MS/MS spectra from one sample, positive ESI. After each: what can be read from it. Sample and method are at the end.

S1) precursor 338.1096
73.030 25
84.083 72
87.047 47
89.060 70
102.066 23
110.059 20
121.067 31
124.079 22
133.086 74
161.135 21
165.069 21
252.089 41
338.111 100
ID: Ion formula probably C12H20NO10+. May be an in-source fragment. RT = 211 s.
Fragment ions: 73.030 C3H5O2+ | 84.083 C5H10N+ | 89.060 C4H9O2+ | 110.059 C6H8NO+ | 121.067 C8H9O+ | 133.086 C6H13O3+ | 338.111 precursor

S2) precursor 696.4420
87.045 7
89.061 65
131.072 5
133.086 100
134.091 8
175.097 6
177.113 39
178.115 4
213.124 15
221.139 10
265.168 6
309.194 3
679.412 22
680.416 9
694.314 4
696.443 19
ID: [M+NH4]+ of C30H62O16; a weak lead is HO-PEG15-OH, OCCOCCOCCOCCOCCOCCOCCOCCOCCOCCOCCOCCOCCOCCOCCO or something close to it. This spectrum alone may not be enough to confirm it. RT = 212 s.
Ranked candidates for C30H62O16 [M+NH4]+: HO-PEG15-OH, OCCOCCOCCOCCOCCOCCOCCOCCOCCOCCOCCOCCOCCOCCOCCO, p=24% | not listed, p=76%
Fragment ions: 87.045 C4H7O2+ | 89.061 C4H9O2+ | 131.072 C6H11O3+ | 133.086 C6H13O3+ | 175.097 C8H15O4+ | 177.113 C8H17O4+ | 221.139 C10H21O5+ | 265.168 C12H25O6+ | 679.412 C30H63O16+ (loss of NH3) | 696.443 precursor

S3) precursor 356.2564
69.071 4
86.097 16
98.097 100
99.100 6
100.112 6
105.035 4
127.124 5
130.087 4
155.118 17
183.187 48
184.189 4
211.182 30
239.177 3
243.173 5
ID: Ion formula probably C18H34N3O4+. RT = 217 s.
Fragment ions: 86.097 C5H12N+ | 98.097 C6H12N+ | 100.112 C6H14N+ | 127.124 C7H15N2+ | 155.118 C8H15N2O+ | 183.187 C11H23N2+ (loss of C7H11NO4) | 211.182 C12H23N2O+ (loss of C6H11NO3)

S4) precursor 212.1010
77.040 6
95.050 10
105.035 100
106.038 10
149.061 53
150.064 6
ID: [M+H]+ of C11H14O4, probably 2-(2-Hydroxyethoxy)ethyl benzoate, O=C(OCCOCCO)c1ccccc1. Likely class: Benzene and substituted derivatives. The selected precursor is its M+1 isotope peak. RT = 222 s

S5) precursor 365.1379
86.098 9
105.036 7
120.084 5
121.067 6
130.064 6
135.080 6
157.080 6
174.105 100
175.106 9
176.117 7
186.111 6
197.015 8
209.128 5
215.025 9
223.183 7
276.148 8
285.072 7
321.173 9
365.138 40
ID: [M+Na]+ of C20H22O5; a weak lead is Di(propylene glycol) dibenzoate, CC(COCC(C)OC(=O)c1ccccc1)OC(=O)c1ccccc1 or something close to it. A better scan would help confirm this. RT = 225 s.
Ranked candidates for C20H22O5 [M+Na]+: Di(propylene glycol) dibenzoate, CC(COCC(C)OC(=O)c1ccccc1)OC(=O)c1ccccc1, p=10% | 3-(3-benzoyloxypropoxy)propyl benzoate, O=C(OCCCOCCCOC(=O)c1ccccc1)c1ccccc1, p=5% | 2-(2-benzoyloxypropoxy)propyl benzoate, CC(COC(=O)c1ccccc1)OCC(C)OC(=O)c1ccccc1, p=4% | [2-(benzoyloxymethyl)-2-(hydroxymethyl)butyl] benzoate, CCC(CO)(COC(=O)c1ccccc1)COC(=O)c1ccccc1, p=3% | not listed, p=78%
Fragment ions: 121.067 C8H9O+ | 365.138 precursor

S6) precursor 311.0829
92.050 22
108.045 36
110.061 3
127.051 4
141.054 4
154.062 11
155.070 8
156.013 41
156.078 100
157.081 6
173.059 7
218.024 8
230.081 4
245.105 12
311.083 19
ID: [M+H]+ of C12H14N4O4S, probably Sulfadimethoxine, COc1cc(NS(=O)(=O)c2ccc(N)cc2)nc(OC)n1. Likely class: Benzene and substituted derivatives. RT = 232 s.
Ranked candidates for C12H14N4O4S [M+H]+: Sulfadimethoxine, COc1cc(NS(=O)(=O)c2ccc(N)cc2)nc(OC)n1, p=79% | sulphamoprine, COc1cc(OC)nc(NS(=O)(=O)c2ccc(N)cc2)n1, p=9% | Sulfadoxine, COc1ncnc(NS(=O)(=O)c2ccc(N)cc2)c1OC, p=5% | not listed, p=7%
Fragment ions: 92.050 C6H6N+ (piece *c1ccc(N)cc1) | 108.045 C6H6NO+ | 154.062 C6H8N3O2+ (piece *Nc1cc(OC)nc(OC)n1) | 156.013 C6H6NO2S+ (piece *S(=O)(=O)c1ccc(N)cc1) | 156.078 C6H10N3O2+ (piece *Nc1cc(OC)nc(OC)n1) | 218.024 C6H8N3O4S+ (piece *S(=O)(=O)Nc1cc(OC)nc(OC)n1) | 245.105 C12H13N4O2+ (loss of H2O2S) | 311.083 precursor

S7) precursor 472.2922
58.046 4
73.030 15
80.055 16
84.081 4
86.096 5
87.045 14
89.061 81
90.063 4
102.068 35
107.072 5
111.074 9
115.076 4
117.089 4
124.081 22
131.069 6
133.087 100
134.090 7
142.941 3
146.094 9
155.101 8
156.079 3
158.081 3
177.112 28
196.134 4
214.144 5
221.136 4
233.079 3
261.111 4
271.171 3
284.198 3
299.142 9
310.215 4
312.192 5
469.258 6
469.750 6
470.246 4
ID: Ion formula probably C24H42NO8+. A better scan would help confirm this. RT = 232 s.
Fragment ions: 73.030 C3H5O2+ | 86.096 C5H12N+ | 87.045 C4H7O2+ | 89.061 C4H9O2+ | 107.072 C4H11O3+ | 115.076 C6H11O2+ | 133.087 C6H13O3+ | 177.112 C8H17O4+ | 214.144 C11H20NO3+ | 221.136 C17H17+

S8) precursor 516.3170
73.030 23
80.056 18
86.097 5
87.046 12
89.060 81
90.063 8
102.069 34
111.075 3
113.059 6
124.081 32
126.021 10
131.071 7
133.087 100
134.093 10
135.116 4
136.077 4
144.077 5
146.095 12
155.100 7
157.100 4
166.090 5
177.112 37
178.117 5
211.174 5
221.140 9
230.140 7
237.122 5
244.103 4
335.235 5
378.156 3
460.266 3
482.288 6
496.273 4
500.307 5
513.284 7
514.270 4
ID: Ion formula probably C26H46NO9+. A better scan would help confirm this. RT = 237 s.
Fragment ions: 73.030 C3H5O2+ | 86.097 C5H12N+ | 87.046 C4H7O2+ | 89.060 C4H9O2+ | 113.059 C6H9O2+ | 126.021 C5H4NO3+ | 131.071 C6H11O3+ | 133.087 C6H13O3+ | 177.112 C8H17O4+ | 221.140 C10H21O5+ | 230.140 C11H20NO4+ | 335.235 C24H31O+ (loss of C2H15NO8)

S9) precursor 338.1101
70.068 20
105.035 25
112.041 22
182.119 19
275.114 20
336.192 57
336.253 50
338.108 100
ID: Ion formula probably C18H18NaO5+. The selected precursor is its M+1 isotope peak. RT = 260 s

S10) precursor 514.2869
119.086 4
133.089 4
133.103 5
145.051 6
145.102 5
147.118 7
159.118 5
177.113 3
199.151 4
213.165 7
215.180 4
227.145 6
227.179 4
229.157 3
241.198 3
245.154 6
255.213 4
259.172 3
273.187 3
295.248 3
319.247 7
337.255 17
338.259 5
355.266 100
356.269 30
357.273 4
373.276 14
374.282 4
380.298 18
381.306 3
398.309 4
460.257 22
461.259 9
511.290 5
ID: Ion formula probably C26H44NO7S+. A better scan would help confirm this. RT = 263 s.
Fragment ions: 119.086 C9H11+ | 133.103 C10H13+ | 145.051 C6H9O4+ | 145.102 C11H13+ | 147.118 C11H15+ | 159.118 C12H15+ | 213.165 C16H21+ | 227.145 C16H19O+ | 227.179 C17H23+ | 245.154 C16H21O2+ | 380.298 C23H42NOS+ (loss of C3H2O6) | 460.257 C26H38NO4S+ (loss of 3 H2O)

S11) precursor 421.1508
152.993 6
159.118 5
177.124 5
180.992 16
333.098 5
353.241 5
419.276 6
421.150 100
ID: Ion formula probably C19H26NaO9+. A better scan would help confirm this. RT = 270 s.
Fragment ions: 159.118 C12H15+ | 421.150 precursor

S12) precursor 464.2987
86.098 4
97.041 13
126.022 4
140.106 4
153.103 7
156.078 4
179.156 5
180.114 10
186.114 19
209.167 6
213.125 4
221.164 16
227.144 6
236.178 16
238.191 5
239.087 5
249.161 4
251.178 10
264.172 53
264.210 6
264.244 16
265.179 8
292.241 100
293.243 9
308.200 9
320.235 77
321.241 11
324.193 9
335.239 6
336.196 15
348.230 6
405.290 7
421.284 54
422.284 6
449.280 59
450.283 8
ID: Ion formula probably C26H42NO6+. A better scan would help confirm this. RT = 270 s.
Ranked candidates for C26H41NO6 [M+H]+: 7-oxo-glycodeoxycholate, CC(CCC(=O)NCC(=O)O)C1CCC2C3C(=O)CC4CC(O)CCC4(C)C3CC(O)C12C, p=31% | not listed, p=69%
Fragment ions: 140.106 C8H14NO+ | 186.114 C9H16NO3+ | 227.144 C16H19O+ | 239.087 C19H11+ | 265.179 C16H25O3+ (loss of C10H17NO3) | 335.239 C24H31O+ (loss of C2H11NO5)

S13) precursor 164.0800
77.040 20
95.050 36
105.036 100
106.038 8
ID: Ion formula C10H11O2+; adduct and structure open. The selected precursor is its M+1 isotope peak. RT = 272 s

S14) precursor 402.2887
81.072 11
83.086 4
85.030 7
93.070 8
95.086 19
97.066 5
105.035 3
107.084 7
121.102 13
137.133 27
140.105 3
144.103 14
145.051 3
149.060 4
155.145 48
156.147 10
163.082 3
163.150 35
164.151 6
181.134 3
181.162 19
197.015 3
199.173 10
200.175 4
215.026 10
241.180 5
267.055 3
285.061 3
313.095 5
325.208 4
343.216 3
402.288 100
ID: C21H40NO6+; most likely C21H39NO6 as [M+H]+. No structure assigned. A better scan would help confirm this. RT = 277 s.
Fragment ions: 81.072 C6H9+ | 83.086 C6H11+ | 85.030 C4H5O2+ | 93.070 C7H9+ | 95.086 C7H11+ | 97.066 C6H9O+ | 105.035 C7H5O+ | 121.102 C9H13+ | 137.133 C10H17+ | 144.103 C7H14NO2+ | 145.051 C6H9O4+ | 149.060 C9H9O2+ | 155.145 C10H19O+ | 163.150 C12H19+ | 181.162 C12H21O+ | 241.180 C14H25O3+ (loss of C7H15NO3) | 343.216 C18H31O6+ (loss of C3H9N) | 402.288 precursor

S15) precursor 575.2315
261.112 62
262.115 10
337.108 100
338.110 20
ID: Ion formula probably C31H36NaO9+. RT = 278 s

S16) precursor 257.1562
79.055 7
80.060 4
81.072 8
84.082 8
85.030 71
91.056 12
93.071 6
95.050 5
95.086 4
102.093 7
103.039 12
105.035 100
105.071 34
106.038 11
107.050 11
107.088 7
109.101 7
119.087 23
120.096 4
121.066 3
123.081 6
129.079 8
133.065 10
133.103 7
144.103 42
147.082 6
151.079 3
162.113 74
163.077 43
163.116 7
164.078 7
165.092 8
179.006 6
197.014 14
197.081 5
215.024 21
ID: Ion formula probably C17H21O2+. A better scan would help confirm this. RT = 279 s.
Fragment ions: 79.055 C6H7+ (loss of C11H14O2) | 81.072 C6H9+ (loss of C11H12O2) | 85.030 C4H5O2+ (loss of C13H16) | 91.056 C7H7+ (loss of C10H14O2) | 93.071 C7H9+ (loss of C10H12O2) | 95.050 C6H7O+ (loss of C11H14O) | 105.035 C7H5O+ (loss of C10H16O) | 105.071 C8H9+ (loss of C9H12O2) | 107.050 C7H7O+ (loss of C10H14O) | 107.088 C8H11+ (loss of C9H10O2) | 109.101 C8H13+ (loss of C9H8O2) | 119.087 C9H11+ (loss of C8H10O2) | 123.081 C8H11O+ (loss of C9H10O) | 133.065 C9H9O+ (loss of C8H12O) | 133.103 C10H13+ (loss of C7H8O2) | 147.082 C10H11O+ (loss of C7H10O) | 163.077 C10H11O2+ (loss of C7H10) | 165.092 C10H13O2+ (loss of C7H8)

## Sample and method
Species: Homo sapiens
Instrument: maXis
Study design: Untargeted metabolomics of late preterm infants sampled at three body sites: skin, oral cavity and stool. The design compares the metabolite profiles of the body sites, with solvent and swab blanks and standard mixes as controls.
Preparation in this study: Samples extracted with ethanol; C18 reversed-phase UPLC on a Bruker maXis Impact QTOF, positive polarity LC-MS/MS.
Method: C18 RP-UPLC maXis Impact positive mode
Material: feces
Clinical group: healthy late preterm infant
Accession: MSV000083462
